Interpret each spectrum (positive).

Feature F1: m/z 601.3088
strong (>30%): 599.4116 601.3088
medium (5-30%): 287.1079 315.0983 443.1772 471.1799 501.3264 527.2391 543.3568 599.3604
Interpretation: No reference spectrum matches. Formula: undetermined. RT 444 s.

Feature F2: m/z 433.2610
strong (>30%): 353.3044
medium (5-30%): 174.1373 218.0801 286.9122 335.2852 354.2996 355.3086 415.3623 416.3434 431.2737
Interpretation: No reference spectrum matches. Formula: undetermined. Neutral losses: SO3 to 353.3044. RT 449 s.

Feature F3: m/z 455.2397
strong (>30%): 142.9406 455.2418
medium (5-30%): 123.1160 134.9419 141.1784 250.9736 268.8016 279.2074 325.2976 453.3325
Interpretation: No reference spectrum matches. Formula: undetermined. Neutral losses: C6H8O6 to 279.2074. RT 450 s.

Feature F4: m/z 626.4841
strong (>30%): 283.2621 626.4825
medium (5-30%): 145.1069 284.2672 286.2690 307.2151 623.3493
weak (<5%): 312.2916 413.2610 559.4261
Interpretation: [M+NH4]+ of C32H64O10; a weak lead is CCCCCCCCCCCCCCCC(=O)OCCOCCOCCOCCOCCOCCOCCOCCO or something close to it. This scan alone may not settle the call. Confidence 0.65. RT 454 s.
Peak assignments: 283.2621: C18H35O2+ | 312.2916: C19H38NO2+ | 559.4261: C31H59O8+ | 626.4825: precursor
Structure candidates for C32H64O10 [M+NH4]+, most likely first: 0.65 CCCCCCCCCCCCCCCC(=O)OCCOCCOCCOCCOCCOCCOCCOCCO | 0.35 none of these

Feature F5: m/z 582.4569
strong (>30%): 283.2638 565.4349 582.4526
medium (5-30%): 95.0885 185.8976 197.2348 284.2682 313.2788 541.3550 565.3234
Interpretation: [M+NH4]+ of C30H60O9; a weak lead is CCCCCCCCCCCCCCCC(=O)OCCOCCOCCOCCOCCOCCOCCO or something close to it. Confidence 0.69. RT 456 s.
Peak assignments: 283.2638: C18H35O2+ | 565.4349: C30H61O9+ | 582.4526: precursor
Structure candidates for C30H60O9 [M+NH4]+, most likely first: 0.69 CCCCCCCCCCCCCCCC(=O)OCCOCCOCCOCCOCCOCCOCCO | 0.31 none of these

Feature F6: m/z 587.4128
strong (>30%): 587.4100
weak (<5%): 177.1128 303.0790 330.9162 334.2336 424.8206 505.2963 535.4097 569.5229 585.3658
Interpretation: Composition C30H60NaO9+; not identified further. This ion alone may not settle the call. RT 457 s.

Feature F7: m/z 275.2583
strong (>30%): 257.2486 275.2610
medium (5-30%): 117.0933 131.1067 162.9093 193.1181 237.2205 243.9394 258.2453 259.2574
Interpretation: C16H35O3+; most likely C16H34O3 as [M+H]+. No structure assigned. This scan alone may not settle the call. Confidence 0.80. RT 457 s.
Peak assignments: 131.1067: C7H15O2+ | 257.2486: C16H33O2+ | 275.2610: precursor

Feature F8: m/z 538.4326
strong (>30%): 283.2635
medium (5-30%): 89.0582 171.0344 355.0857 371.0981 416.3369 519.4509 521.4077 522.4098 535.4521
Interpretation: [M+NH4]+ of C28H56O8; a weak lead is CCCCCCCCCCCCCCCC(=O)OCCOCCOCCOCCOCCOCCO or something close to it. This scan alone may not settle the call. Confidence 0.66. RT 458 s.
Peak assignments: 283.2635: C18H35O2+ | 521.4077: C28H57O8+
Structure candidates for C28H56O8 [M+NH4]+, most likely first: 0.66 CCCCCCCCCCCCCCCC(=O)OCCOCCOCCOCCOCCOCCO | 0.34 none of these

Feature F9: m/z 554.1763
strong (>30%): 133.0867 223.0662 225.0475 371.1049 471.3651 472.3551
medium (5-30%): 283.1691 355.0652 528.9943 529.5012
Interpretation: Reads as siloxane background ion. This scan alone may not settle the call. Confidence 0.93. RT 459 s.

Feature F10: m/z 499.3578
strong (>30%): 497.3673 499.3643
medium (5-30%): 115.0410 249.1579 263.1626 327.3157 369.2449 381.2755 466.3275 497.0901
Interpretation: Ion formula probably C26H52NaO7+. This ion alone may not settle the call. RT 460 s.

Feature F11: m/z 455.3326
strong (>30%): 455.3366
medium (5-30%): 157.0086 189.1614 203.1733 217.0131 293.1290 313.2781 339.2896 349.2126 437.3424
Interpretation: Ion formula probably C24H48NaO6+. This ion alone may not settle the call. RT 460 s.

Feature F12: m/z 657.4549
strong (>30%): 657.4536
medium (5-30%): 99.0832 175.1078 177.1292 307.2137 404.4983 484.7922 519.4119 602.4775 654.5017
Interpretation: Ion formula probably C34H66NaO10+. This ion alone may not settle the call. RT 463 s.

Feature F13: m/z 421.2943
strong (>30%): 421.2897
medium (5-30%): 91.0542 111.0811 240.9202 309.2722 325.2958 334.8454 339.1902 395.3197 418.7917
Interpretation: Composition C23H42NaO5+; not identified further. This ion alone may not settle the call. RT 463 s.

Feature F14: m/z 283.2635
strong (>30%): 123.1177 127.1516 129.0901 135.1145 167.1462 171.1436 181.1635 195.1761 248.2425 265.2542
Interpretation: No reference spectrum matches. Formula: undetermined. Neutral losses: H2O to 265.2542. Low-mass fragments fit 123.1177 C9H15+. RT 464 s.

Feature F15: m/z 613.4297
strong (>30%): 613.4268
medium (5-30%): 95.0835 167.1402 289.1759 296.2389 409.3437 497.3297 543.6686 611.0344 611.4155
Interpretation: Composition C32H62NaO9+; not identified further. This ion alone may not settle the call. RT 464 s.

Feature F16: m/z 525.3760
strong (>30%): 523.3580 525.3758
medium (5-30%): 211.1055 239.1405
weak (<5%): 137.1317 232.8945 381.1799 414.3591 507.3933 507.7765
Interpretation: Composition C28H54NaO7+; not identified further. This scan alone may not settle the call. RT 465 s.

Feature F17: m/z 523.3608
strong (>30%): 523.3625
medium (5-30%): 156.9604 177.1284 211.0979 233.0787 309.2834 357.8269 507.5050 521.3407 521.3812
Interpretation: Composition C28H52NaO7+; not identified further. This ion alone may not settle the call. RT 467 s.

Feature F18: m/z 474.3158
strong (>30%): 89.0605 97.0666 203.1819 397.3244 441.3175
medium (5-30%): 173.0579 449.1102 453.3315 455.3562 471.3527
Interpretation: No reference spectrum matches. Formula: undetermined. Low-mass fragments fit 97.0666 C6H9O+, 89.0605 C4H9O2+. RT 467 s.

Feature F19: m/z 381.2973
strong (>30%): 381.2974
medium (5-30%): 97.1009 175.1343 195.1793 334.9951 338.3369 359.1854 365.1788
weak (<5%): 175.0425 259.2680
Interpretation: Composition C21H42NaO4+; not identified further. This ion alone may not settle the call. RT 471 s.

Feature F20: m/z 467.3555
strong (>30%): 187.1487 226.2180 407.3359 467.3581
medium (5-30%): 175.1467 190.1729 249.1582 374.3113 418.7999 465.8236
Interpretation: Ion formula probably C31H47O3+. This scan alone may not settle the call. RT 473 s.

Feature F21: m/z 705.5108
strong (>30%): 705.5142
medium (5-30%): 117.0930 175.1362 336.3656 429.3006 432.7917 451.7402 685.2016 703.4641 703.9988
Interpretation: Ion formula probably C36H74NaO11+. This ion alone may not settle the call. RT 474 s.

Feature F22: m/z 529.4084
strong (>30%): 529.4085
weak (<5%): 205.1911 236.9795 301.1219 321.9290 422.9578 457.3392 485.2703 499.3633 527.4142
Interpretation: Ion formula probably C28H58NaO7+. This ion alone may not settle the call. RT 477 s.

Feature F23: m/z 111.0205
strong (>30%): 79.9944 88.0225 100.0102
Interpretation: Ion formula probably C2H8O3P+. RT 477 s.

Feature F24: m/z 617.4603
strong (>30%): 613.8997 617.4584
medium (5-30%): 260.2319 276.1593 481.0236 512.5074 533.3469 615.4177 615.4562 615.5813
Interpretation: Ion formula probably C32H66NaO9+. This ion alone may not settle the call. Much of the strong signal is not assigned to this ion. RT 477 s.

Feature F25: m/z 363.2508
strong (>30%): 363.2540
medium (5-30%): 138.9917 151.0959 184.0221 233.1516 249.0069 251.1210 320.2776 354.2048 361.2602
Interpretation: Ion formula probably C22H35O4+. This scan alone may not settle the call. RT 479 s.

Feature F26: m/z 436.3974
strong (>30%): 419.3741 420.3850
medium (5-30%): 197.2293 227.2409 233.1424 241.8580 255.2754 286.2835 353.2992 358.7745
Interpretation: [M+NH4]+ of C24H50O5; a weak lead is 2-[2-[2-(2-hexadecoxyethoxy)ethoxy]ethoxy]ethanol, CCCCCCCCCCCCCCCCOCCOCCOCCOCCO or something close to it. This scan alone may not settle the call. Confidence 0.58. RT 480 s.
Peak assignments: 419.3741: C24H51O5+
Structure candidates for C24H50O5 [M+NH4]+, most likely first: 0.58 2-[2-[2-(2-hexadecoxyethoxy)ethoxy]ethoxy]ethanol, CCCCCCCCCCCCCCCCOCCOCCOCCOCCO | 0.42 none of these

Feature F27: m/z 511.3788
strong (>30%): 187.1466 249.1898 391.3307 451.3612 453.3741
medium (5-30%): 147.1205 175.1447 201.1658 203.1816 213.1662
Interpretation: Ion formula probably C33H51O4+. RT 480 s.

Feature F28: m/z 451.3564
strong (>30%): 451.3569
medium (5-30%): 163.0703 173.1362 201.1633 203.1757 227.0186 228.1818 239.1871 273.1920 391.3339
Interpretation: Composition C31H47O2+; not identified further. This scan alone may not settle the call. Much of the strong signal is not assigned to this ion. RT 480 s.

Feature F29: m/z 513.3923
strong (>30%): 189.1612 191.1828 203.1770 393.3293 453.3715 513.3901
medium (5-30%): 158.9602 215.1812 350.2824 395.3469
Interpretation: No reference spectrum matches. Formula: undetermined. Neutral losses: C2H4O2 to 453.3715. RT 481 s.

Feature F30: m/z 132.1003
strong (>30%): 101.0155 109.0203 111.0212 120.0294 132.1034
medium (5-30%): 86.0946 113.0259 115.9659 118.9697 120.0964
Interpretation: Ion formula probably C6H14NO2+. This scan alone may not settle the call. Much of the strong signal is not assigned to this ion. RT 484 s.

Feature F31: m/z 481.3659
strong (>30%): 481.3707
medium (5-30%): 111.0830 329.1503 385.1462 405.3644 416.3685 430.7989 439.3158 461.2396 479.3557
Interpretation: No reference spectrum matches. Formula: undetermined. Neutral losses: C3H6 to 439.3158. RT 487 s.

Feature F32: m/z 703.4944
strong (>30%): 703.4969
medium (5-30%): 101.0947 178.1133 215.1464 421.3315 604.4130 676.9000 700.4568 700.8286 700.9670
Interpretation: Ion formula probably C36H72NaO11+. This ion alone may not settle the call. RT 488 s.

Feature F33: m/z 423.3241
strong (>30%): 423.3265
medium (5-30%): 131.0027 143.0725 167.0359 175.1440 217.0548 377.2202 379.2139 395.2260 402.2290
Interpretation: Ion formula probably C27H44NaO2+. This ion alone may not settle the call. RT 491 s.

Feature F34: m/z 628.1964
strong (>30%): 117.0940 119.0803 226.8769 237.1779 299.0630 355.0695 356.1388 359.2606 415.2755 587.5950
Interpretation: Reads as siloxane background ion. This scan alone may not settle the call. Confidence 0.92. RT 491 s.

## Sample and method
Organism or sample type: Homo sapiens
Mass spectrometer: maXis
Preparation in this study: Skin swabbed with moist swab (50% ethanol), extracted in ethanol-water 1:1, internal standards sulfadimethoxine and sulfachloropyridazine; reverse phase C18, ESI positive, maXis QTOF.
Run details: material: facial skin swab; clinical group: healthy; method: C18 reverse phase, ESI positive, maXis; extract: ethanol-water 1:1
Data set: Shiseido skin samples
MassIVE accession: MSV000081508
